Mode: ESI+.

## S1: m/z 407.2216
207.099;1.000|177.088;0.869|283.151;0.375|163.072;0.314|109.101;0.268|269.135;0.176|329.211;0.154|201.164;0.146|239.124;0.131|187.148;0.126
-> Small ions: 109.101 C8H13+. tR 272 s.

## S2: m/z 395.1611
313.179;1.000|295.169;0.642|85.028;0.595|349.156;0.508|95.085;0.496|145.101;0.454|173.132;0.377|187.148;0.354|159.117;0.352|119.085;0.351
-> Losses from the precursor: CH2O2 to 349.156. Small ions: 173.132 C13H17+, 159.117 C12H15+, 145.101 C11H13+, 119.085 C9H11+, 95.085 C7H11+, 85.028 C4H5O2+. Formula candidates: C20H28O6P+ (100% of fragment height). tR 272 s.

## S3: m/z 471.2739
297.148;1.000 (C19H21O3+ loss of C9H18O3)|111.080;0.648 (C7H11O+)|216.123;0.619|258.170;0.533|123.117;0.507 (C9H15+)|187.075;0.481 (C12H11O2+)|235.108;0.479|279.138;0.453 (C19H19O2+ loss of C9H20O4)|453.255;0.404|81.070;0.403 (C6H9+)
-> Ion C28H39O6+, likely [M+H]+ of C28H38O6; structure open. This scan alone may not settle the call. (p = 0.73). tR 272 s.
Structure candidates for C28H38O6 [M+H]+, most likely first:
Asperfloketal B, Cc1c2c(cc3c1C(O)C1OC(=O)CC4C(C)C5OC3(OC5C(C)C(C)C)C41C)CC(O)CC2 0.13
Asperfloketal A, Cc1c2c(cc3c1C(O)C1OC(=O)CC4C(C)C5OC3(OC5C(C)C(C)C)C41C)CCC(O)C2 0.11
CC1C(O)C2(OC1(C)C)OC13CCC(C2C)C1(C)C(O)C=C1C3=CC(=O)C2CC(=O)CCC12C 0.09
Blazeispirol V1, CC1C(O)C2(OC1(C)C)OC13CCC(C2C)C1(C)C=CC1=C3C(O)C(O)C2=CC(=O)CCC21C 0.07
something else 0.60

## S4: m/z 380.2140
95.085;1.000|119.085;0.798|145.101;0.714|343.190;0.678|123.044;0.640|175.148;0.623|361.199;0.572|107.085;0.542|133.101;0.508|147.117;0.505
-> Ion formula C21H31O6+; adduct and structure open. What was isolated is the M+1 isotope of that ion. (p = 0.95). tR 273 s.

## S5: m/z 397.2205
95.085;1.000 (C7H11+)|159.117;0.875 (C12H15+)|145.101;0.832 (C11H13+)|109.101;0.750 (C8H13+)|175.148;0.743 (C13H19+)|119.085;0.698 (C9H11+)|361.200;0.667 (C21H29O5+ loss of 2 H2O)|173.132;0.630 (C13H17+)|187.148;0.621 (C14H19+)|343.190;0.603 (C21H27O4+ loss of 3 H2O)
-> Ion formula probably C21H33O7+. Another ion of the same compound would help confirm this. (p = 0.81). tR 274 s.

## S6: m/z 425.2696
425.266;1.000 (C27H37O4+ precursor)|407.257;0.539 (C27H35O3+ loss of H2O)|389.246;0.152 (C27H33O2+ loss of 2 H2O)|97.040;0.101|408.259;0.100|123.080;0.093 (C8H11O+)|95.085;0.088 (C7H11+)|299.164;0.065 (C19H23O3+ loss of C8H14O)|81.070;0.062 (C6H9+)|283.169;0.059 (C19H23O2+ loss of C8H14O2)
-> Ion formula probably C27H37O4+. This scan alone may not settle the call. (p = 0.63). tR 274 s.

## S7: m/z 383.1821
383.182;1.000 (C21H28NaO5+ precursor)|243.135;0.145 (C14H20NaO2+ loss of C7H8O3)|95.085;0.107 (C7H11+)|163.036;0.101 (C7H8NaO3+)|81.070;0.090 (C6H9+)|329.210;0.074|109.101;0.071 (C8H13+)|107.085;0.068 (C8H11+)|119.085;0.065 (C9H11+)|121.101;0.060
-> Ion formula probably C21H28NaO5+. (p = 0.83). tR 276 s.

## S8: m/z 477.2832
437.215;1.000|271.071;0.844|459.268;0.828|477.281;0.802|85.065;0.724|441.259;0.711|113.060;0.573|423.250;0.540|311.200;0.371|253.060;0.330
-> Small ions: 113.060 C6H9O2+, 85.065 C5H9O+. tR 276 s.

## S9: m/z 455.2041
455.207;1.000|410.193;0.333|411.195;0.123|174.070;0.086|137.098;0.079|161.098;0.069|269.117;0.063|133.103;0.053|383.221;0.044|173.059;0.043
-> Ion formula probably C26H31O7+. This scan alone may not settle the call. tR 278 s.

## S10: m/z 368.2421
215.143;1.000|147.117;0.583 (C11H15+)|95.085;0.415 (C7H11+)|323.184;0.398 (C18H27O5+ loss of C2H7N)|81.070;0.394 (C6H9+)|109.101;0.345 (C8H13+)|107.085;0.311 (C8H11+)|197.132;0.306 (C15H17+ loss of C5H17NO5)|119.085;0.290 (C9H11+)|121.101;0.279
-> Ion C20H34NO5+, likely [M+NH4]+ of C20H30O5; structure open. (p = 0.74). tR 278 s.

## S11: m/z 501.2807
501.281;1.000 (C27H42NaO7+ precursor)|483.270;0.130 (C27H40NaO6+ loss of H2O)|484.274;0.023|423.252;0.022 (C27H35O4+ loss of H7NaO3)|327.195;0.021 (C21H27O3+ loss of C6H15NaO4)|221.077;0.011 (C10H14NaO4+)|405.243;0.009 (C27H33O3+ loss of H9NaO4)|465.261;0.009|459.272;0.009|461.288;0.008 (C27H41O6+ loss of HNaO)
-> Ion formula probably C27H42NaO7+. This scan alone may not settle the call. (p = 0.87). tR 279 s.

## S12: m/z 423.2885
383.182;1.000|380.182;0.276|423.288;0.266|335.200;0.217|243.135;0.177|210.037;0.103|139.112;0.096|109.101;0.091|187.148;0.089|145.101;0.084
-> Ion formula probably C28H39O3+. Some main peaks are unassigned, so the spectrum may be mixed. tR 279 s.

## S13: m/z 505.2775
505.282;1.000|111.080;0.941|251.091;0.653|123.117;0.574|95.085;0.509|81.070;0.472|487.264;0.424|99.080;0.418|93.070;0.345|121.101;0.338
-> Formula candidates: C28H41O8+ (90% of fragment height); C21H46O11P+ (100% of fragment height). Assuming C28H41O8+: main product ions: 251.091 C13H15O5+, 123.117 C9H15+, 111.080 C7H11O+, 99.080 C6H11O+, 95.085 C7H11+, 93.070 C7H9+, 81.070 C6H9+. tR 281 s.

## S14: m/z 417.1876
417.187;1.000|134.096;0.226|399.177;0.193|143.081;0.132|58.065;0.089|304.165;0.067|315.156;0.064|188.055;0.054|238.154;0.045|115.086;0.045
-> Ion formula probably C21H30NaO7+. This scan alone may not settle the call. tR 281 s.

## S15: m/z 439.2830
439.283;1.000 (C28H39O4+ precursor)|210.037;0.861|173.096;0.768 (C12H13O+)|403.209;0.694|421.273;0.670 (C28H37O3+ loss of H2O)|95.085;0.524 (C7H11+)|213.127;0.520 (C15H17O+)|123.117;0.519 (C9H15+)|121.101;0.488|179.143;0.475 (C12H19O+)
-> Ion formula probably C28H39O4+. (p = 0.75). tR 282 s.

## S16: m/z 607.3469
267.174;1.000 (C19H23O+)|427.283;0.429 (C27H39O4+ loss of C6H12O6)|445.294;0.305 (C27H41O5+ loss of C6H10O5)|285.184;0.262 (C19H25O2+)|369.241;0.135 (C24H33O3+)|268.177;0.091|85.028;0.075 (C4H5O2+)|428.287;0.056|113.060;0.050 (C6H9O2+)|409.273;0.044 (C27H37O3+ loss of C6H14O7)
-> Ion C33H51O10+, likely [M+H]+ of C33H50O10; structure open. Class: Steroids and steroid derivatives. (p = 0.88). tR 283 s.

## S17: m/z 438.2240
438.223;1.000 (C24H33NNaO5+ precursor)|210.037;0.501 (C7H9NNaO5+)|420.212;0.104 (C24H31NNaO4+ loss of H2O)|403.209;0.101|121.101;0.100|111.080;0.098 (C7H11O+)|173.096;0.097 (C12H13O+)|95.085;0.096 (C7H11+)|123.117;0.092 (C9H15+)|81.070;0.086 (C6H9+)
-> Ion C24H33NNaO5+, likely [M+Na]+ of C24H33NO5; structure open. This scan alone may not settle the call. (p = 0.86). tR 283 s.

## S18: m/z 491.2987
347.221;1.000 (C21H31O4+ loss of C7H12O3)|71.049;0.912 (C4H7O+)|83.085;0.422 (C6H11+)|129.091;0.345 (C7H13O2+)|127.075;0.306 (C7H11O2+)|111.080;0.279 (C7H11O+)|219.138;0.236 (C14H19O2+)|329.210;0.136 (C21H29O3+ loss of C7H14O4)|217.122;0.131 (C14H17O2+)|348.224;0.125
-> Ion formula probably C28H43O7+. (p = 0.81). tR 284 s.

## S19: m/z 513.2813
513.281;1.000 (C28H42NaO7+ precursor)|387.213;0.294 (C21H32NaO5+ loss of C7H10O2)|388.217;0.033|317.135;0.022 (C16H22NaO5+ loss of C12H20O2)|329.172;0.012|455.238;0.011|443.202;0.010
-> Ion C28H42NaO7+, likely [M+Na]+ of C28H42O7; structure open. (p = 0.78). tR 285 s.

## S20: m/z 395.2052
245.153;1.000 (C16H21O2+ loss of C5H10O5)|217.158;0.576 (C15H21O+ loss of C6H10O6)|145.101;0.558 (C11H13+)|263.164;0.496 (C16H23O3+ loss of C5H8O4)|199.148;0.350 (C15H19+ loss of C6H12O7)|173.132;0.301 (C13H17+)|159.117;0.282 (C12H15+)|227.143;0.281 (C16H19O+ loss of C5H12O6)|219.138;0.278 (C14H19O2+ loss of C7H12O5)|95.085;0.227 (C7H11+)
-> Ion formula probably C21H31O7+. Another ion of the same compound would help confirm this. (p = 0.86). tR 288 s.

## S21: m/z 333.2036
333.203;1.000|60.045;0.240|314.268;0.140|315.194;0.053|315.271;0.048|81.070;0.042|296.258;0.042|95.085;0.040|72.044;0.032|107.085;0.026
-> Ion formula probably C18H30NaO4+. Another ion of the same compound would help confirm this. tR 289 s.

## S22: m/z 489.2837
489.284;1.000 (C28H41O7+ precursor)|392.066;0.928|448.128;0.722|71.049;0.579 (C4H7O+)|95.085;0.576 (C7H11+)|245.117;0.516 (C15H17O3+)|165.127;0.496 (C11H17O+)|121.101;0.464|471.272;0.404 (C28H39O6+ loss of H2O)|123.117;0.375 (C9H15+)
-> Ion formula probably C28H41O7+. This scan alone may not settle the call. (p = 0.90). tR 290 s.

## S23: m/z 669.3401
293.133;1.000|607.302;0.668 (C22H40N12NaO7+ loss of C2H6O2)|337.159;0.611|639.328;0.452 (C23H44N12NaO8+ loss of CH2O)|669.339;0.432 (C24H46N12NaO9+ precursor)|369.185;0.233|261.107;0.140|608.306;0.107|217.081;0.107 (C7H10N6NaO+)|207.099;0.104
-> Ion formula probably C24H46N12NaO9+. (p = 0.68). tR 291 s.
Structure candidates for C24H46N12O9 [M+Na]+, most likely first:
COCN(COC)c1nc(NCOCNc2nc(N(COC)COC)nc(N(COC)COC)n2)nc(N(COC)COC)n1 0.18
something else 0.82

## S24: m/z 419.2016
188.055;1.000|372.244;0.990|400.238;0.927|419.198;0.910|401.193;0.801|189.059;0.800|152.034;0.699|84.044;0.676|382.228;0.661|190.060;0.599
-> Small ions: 84.044 C4H6NO+. tR 291 s.

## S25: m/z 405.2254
405.225;1.000 (C23H33O6+ precursor)|387.216;0.117 (C23H31O5+ loss of H2O)|387.176;0.089|107.085;0.057 (C8H11+)|386.198;0.053|95.085;0.050 (C7H11+)|81.070;0.047 (C6H9+)|109.101;0.043 (C8H13+)|187.148;0.041 (C14H19+)|145.101;0.040 (C11H13+)
-> Ion C23H33O6+, likely [M+H]+ of C23H32O6; structure open. This scan alone may not settle the call. (p = 0.84). tR 292 s.

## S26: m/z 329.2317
293.211;1.000 (C18H29O3+ loss of 2 H2O)|157.122;0.887 (C9H17O2+ loss of C9H16O3)|139.112;0.651 (C9H15O+ loss of C9H18O4)|109.101;0.589 (C8H13+)|188.055;0.567|173.117;0.482 (C9H17O3+ loss of C9H16O2)|71.085;0.404 (C5H11+)|99.080;0.401 (C6H11O+)|67.054;0.270 (C5H7+)|155.106;0.258 (C9H15O2+ loss of C9H18O3)
-> Ion C18H33O5+, likely [M+H]+ of C18H32O5; structure open. (p = 0.80). tR 293 s.

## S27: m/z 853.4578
438.224;1.000 (C24H33NNaO5+)|439.227;0.158|394.198;0.124 (C22H29NNaO4+)|210.037;0.044 (C7H9NNaO5+)
-> Ion formula probably C48H66N2NaO10+. Another ion of the same compound would help confirm this. (p = 0.60). tR 293 s.

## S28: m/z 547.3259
385.273;1.000 (C25H37O3+ loss of C6H10O5)|367.262;0.355 (C25H35O2+ loss of C6H12O6)|107.085;0.167 (C8H11+)|95.085;0.164 (C7H11+)|135.117;0.154 (C10H15+)|147.117;0.148 (C11H15+)|121.101;0.139|349.252;0.138 (C25H33O+ loss of C6H14O7)|81.070;0.134 (C6H9+)|109.101;0.131 (C8H13+)
-> Ion C31H47O8+, likely [M+H]+ of C31H46O8; structure open. (p = 0.85). tR 294 s.

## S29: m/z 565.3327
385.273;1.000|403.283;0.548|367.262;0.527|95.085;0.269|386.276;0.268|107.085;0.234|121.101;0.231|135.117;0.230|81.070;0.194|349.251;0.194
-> Small ions: 135.117 C10H15+, 107.085 C8H11+, 95.085 C7H11+, 81.070 C6H9+. tR 295 s.

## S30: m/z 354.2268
293.211;1.000 (C18H29O3+ loss of CH3NO2)|151.111;0.744 (C10H15O+)|81.070;0.163 (C6H9+)|71.085;0.146 (C5H11+)|95.085;0.141 (C7H11+)|99.080;0.138 (C6H11O+)|275.200;0.123 (C18H27O2+ loss of CH5NO3)|177.127;0.122 (C12H17O+ loss of C7H15NO4)|67.054;0.119 (C5H7+)|294.214;0.117
-> Ion formula probably C19H32NO5+. (p = 0.77). tR 295 s.

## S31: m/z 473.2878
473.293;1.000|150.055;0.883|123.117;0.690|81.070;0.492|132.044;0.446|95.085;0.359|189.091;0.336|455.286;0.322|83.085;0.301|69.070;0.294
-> Small ions: 123.117 C9H15+, 95.085 C7H11+, 83.085 C6H11+, 81.070 C6H9+, 69.070 C5H9+. tR 295 s.

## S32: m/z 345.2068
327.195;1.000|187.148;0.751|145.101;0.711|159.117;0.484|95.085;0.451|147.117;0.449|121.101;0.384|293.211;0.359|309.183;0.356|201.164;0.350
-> Small ions: 159.117 C12H15+, 147.117 C11H15+, 145.101 C11H13+, 95.085 C7H11+. tR 296 s.

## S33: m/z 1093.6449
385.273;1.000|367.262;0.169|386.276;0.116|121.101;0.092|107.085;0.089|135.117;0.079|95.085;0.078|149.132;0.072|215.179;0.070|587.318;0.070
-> Small ions: 149.132 C11H17+, 135.117 C10H15+, 107.085 C8H11+, 95.085 C7H11+. tR 296 s.

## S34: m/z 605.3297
283.169;1.000 (C19H23O2+)|425.268;0.559 (C27H37O4+ loss of C6H12O6)|443.278;0.317 (C27H39O5+ loss of C6H10O5)|367.226;0.240 (C24H31O3+)|113.060;0.105 (C6H9O2+)|284.173;0.091|426.272;0.090|85.028;0.087 (C4H5O2+)|85.065;0.087 (C5H9O+)|95.049;0.062 (C6H7O+)
-> Ion C33H49O10+, likely [M+H]+ of C33H48O10; structure open. Class: Steroids and steroid derivatives. (p = 0.87). tR 296 s.

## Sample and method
Species: Alternaria
Acquired on: Q Exactive
Sample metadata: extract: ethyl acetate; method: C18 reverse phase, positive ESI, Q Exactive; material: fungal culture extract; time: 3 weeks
Dataset: Chemical and Genetic Fungal Diversity
Accession: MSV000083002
